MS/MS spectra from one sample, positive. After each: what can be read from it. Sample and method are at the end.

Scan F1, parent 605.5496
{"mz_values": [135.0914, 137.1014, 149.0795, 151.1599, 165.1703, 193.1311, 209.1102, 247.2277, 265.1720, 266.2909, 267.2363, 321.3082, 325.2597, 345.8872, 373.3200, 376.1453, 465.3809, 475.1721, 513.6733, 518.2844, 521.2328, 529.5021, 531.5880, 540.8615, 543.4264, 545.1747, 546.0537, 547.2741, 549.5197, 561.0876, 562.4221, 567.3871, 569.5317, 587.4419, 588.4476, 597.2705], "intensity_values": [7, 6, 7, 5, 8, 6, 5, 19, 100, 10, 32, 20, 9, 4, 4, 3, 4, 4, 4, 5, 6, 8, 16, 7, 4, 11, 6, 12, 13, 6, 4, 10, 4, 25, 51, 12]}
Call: Ion formula C39H73O4+; adduct and structure open. A better scan would help confirm this. Some main peaks are unassigned, so the spectrum may be mixed. RT 786 s.

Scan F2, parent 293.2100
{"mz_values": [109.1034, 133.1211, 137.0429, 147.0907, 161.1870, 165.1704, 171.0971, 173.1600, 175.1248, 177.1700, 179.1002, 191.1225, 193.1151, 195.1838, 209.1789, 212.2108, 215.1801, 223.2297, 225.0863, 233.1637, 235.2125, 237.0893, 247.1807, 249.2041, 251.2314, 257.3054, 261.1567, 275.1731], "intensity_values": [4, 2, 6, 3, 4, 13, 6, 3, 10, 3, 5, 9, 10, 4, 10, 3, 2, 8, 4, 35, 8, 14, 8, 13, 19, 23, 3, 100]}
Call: Ion formula probably C18H29O3+. A better scan would help confirm this. Some main peaks are unassigned, so the spectrum may be mixed. RT 786 s.

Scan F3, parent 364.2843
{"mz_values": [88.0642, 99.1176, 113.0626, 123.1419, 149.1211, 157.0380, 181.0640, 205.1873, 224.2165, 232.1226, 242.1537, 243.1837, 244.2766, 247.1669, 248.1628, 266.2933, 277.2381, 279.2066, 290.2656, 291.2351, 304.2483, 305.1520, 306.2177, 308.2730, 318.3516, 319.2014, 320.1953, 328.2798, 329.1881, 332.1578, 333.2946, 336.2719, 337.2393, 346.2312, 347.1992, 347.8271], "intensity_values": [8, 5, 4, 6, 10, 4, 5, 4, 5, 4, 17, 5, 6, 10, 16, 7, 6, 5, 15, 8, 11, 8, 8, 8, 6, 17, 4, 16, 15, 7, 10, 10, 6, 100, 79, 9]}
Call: Ion formula probably C22H38NO3+. Some main peaks are unassigned, so the spectrum may be mixed. RT 788 s.

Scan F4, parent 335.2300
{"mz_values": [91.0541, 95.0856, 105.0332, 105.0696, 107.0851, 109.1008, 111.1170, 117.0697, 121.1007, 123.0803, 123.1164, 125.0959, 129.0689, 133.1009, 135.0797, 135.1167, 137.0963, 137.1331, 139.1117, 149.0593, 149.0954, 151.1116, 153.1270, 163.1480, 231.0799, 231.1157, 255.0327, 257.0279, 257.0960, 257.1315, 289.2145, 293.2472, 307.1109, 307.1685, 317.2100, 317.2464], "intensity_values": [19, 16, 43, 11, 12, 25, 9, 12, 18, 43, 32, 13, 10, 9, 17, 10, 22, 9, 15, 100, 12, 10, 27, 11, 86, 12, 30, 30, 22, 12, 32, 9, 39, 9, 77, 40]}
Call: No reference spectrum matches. Formula: undetermined. By mass alone: 163.1480 C12H19+, 151.1116 C10H15O+, 139.1117 C9H15O+, 137.1331 C10H17+, 137.0963 C9H13O+, 135.1167 C10H15+, 133.1009 C10H13+, 129.0689 C10H9+, 123.1164 C9H15+, 123.0803 C8H11O+, 121.1007 C9H13+, 117.0697 C9H9+, 111.1170 C8H15+, 109.1008 C8H13+, 107.0851 C8H11+, 105.0696 C8H9+, 95.0856 C7H11+, 91.0541 C7H7+. RT 807 s.

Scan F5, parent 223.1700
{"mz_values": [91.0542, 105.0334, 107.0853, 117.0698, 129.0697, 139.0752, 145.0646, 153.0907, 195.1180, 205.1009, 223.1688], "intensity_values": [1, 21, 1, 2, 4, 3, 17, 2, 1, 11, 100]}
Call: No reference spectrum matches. Formula: undetermined. RT 823 s.

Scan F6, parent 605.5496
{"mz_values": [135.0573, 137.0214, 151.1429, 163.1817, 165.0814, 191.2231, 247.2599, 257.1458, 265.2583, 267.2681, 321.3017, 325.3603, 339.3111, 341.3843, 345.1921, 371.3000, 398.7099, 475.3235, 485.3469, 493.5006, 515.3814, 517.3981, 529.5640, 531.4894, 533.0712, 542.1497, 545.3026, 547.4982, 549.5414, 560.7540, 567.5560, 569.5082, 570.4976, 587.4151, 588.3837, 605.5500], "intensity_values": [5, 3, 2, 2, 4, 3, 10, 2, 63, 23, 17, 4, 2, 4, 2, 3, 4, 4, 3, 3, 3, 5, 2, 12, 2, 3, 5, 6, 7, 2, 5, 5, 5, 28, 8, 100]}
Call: Ion formula probably C39H73O4+. RT 846 s.

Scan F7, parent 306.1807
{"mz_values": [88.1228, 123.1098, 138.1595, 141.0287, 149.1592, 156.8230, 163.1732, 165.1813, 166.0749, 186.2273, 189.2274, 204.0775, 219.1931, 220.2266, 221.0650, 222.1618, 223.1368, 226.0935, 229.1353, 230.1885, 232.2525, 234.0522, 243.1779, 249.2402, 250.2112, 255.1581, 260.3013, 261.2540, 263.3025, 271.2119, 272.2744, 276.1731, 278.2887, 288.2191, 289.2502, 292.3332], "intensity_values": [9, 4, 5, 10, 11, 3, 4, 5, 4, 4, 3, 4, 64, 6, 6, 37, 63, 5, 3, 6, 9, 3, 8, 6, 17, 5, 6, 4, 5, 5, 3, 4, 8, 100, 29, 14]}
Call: Ion formula probably C16H24N3O3+. A better scan would help confirm this. Some main peaks are unassigned, so the spectrum may be mixed. RT 850 s.

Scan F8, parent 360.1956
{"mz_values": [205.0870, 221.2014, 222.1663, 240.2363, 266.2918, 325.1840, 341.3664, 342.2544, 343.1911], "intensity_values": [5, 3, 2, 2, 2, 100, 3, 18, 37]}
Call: Ion formula probably C24H26NO2+. A better scan would help confirm this. RT 854 s.

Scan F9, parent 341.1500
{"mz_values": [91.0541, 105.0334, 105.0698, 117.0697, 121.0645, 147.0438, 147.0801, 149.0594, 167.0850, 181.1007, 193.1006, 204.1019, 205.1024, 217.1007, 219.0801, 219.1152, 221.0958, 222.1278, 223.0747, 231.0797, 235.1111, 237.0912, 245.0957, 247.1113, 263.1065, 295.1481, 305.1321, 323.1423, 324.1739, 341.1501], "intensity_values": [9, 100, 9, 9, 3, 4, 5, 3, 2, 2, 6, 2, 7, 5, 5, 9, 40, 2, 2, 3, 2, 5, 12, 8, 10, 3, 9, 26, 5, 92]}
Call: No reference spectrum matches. Formula: undetermined. By mass alone: 117.0697 C9H9+, 105.0698 C8H9+, 91.0541 C7H7+. RT 858 s.

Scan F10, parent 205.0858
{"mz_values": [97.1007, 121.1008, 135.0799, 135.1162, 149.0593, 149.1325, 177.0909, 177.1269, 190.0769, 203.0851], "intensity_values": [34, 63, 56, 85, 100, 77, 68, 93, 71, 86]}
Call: Ion formula probably C12H13O3+. RT 867 s.

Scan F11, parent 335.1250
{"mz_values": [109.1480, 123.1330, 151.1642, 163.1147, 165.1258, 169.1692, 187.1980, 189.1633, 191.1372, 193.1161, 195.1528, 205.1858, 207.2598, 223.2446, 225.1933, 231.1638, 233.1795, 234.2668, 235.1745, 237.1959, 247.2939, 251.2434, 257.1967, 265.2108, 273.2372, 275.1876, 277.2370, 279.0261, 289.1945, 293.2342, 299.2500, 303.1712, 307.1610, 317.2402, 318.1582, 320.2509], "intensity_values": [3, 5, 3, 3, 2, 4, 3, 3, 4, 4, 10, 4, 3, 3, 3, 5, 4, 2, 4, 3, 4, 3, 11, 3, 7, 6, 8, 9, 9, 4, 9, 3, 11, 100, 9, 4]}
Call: Ion formula C19H20NaO4+; adduct and structure open. Another ion of the same compound would help confirm this. Some main peaks are unassigned, so the spectrum may be mixed. RT 869 s.

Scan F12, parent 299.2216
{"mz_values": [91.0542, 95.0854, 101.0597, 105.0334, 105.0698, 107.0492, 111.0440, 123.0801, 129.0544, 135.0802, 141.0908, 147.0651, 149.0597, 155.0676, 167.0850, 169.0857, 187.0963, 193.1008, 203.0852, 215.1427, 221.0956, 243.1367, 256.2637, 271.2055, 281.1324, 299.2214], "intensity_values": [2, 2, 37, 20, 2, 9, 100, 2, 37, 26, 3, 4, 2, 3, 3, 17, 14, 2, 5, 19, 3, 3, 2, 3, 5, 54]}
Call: Ion formula probably C17H31O4+. RT 869 s.
Annotated peaks: m/z 299.2214 C17H31O4+ (precursor); m/z 215.1427 C15H19O+; m/z 187.0963 C9H15O4+; m/z 169.0857 C9H13O3+; m/z 147.0651 C6H11O4+; m/z 135.0802 C9H11O+; m/z 129.0544 C6H9O3+; m/z 111.0440 C6H7O2+; m/z 107.0492 C7H7O+; m/z 105.0334 C7H5O+; m/z 101.0597 C5H9O2+

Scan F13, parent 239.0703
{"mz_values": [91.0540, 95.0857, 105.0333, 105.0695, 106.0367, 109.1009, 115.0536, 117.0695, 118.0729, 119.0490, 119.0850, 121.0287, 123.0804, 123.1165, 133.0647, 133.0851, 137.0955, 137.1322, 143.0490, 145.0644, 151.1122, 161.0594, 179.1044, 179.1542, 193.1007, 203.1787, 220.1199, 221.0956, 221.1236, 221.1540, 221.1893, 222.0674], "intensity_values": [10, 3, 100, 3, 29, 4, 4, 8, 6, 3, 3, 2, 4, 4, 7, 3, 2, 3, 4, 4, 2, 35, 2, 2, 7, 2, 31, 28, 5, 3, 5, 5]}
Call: Ion formula probably C15H11O3+. RT 874 s.

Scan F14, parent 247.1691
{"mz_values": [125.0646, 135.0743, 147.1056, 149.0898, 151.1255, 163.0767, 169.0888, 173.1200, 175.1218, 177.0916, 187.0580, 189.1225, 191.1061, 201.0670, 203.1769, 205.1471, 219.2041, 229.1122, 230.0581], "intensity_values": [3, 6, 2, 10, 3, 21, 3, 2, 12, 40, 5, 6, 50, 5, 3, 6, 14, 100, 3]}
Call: Ion formula probably C16H23O2+. Some main peaks are unassigned, so the spectrum may be mixed. RT 881 s.

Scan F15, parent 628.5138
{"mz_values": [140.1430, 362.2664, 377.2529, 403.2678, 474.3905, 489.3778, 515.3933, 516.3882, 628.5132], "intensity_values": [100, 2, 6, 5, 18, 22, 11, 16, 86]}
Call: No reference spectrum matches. Formula candidates: C36H70NO7+, score 0.85. If C36H70NO7+: fragment formulas: 516.3882 C28H54NO7+, 515.3933 C29H55O7+, 489.3778 C27H53O7+, 403.2678 C21H39O7+, 377.2529 C19H37O7+, 140.1430 C9H18N+. RT 882 s.

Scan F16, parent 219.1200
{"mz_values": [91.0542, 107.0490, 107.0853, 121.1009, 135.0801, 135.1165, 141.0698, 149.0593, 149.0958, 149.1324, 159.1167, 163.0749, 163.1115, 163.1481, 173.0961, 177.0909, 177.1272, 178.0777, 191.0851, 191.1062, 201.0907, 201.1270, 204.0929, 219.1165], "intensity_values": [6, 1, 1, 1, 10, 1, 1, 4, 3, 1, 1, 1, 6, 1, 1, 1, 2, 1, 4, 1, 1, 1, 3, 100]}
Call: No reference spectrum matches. Formula: undetermined. By mass alone: 159.1167 C12H15+, 135.1165 C10H15+, 121.1009 C9H13+, 107.0853 C8H11+, 91.0542 C7H7+. RT 884 s.

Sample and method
Sample origin: Homo sapiens
MS platform: LTQ Orbitrap Velos
Study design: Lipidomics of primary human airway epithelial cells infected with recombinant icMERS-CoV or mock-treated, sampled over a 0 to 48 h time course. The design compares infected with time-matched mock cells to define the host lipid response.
Run details: treatment: mock infection; time: 48 h; material: primary human airway epithelial cells; method: lipidomics, positive mode, LC-MS/MS, LTQ Orbitrap Velos; extract: MPLEx chloroform/methanol, lipid phase
Dataset: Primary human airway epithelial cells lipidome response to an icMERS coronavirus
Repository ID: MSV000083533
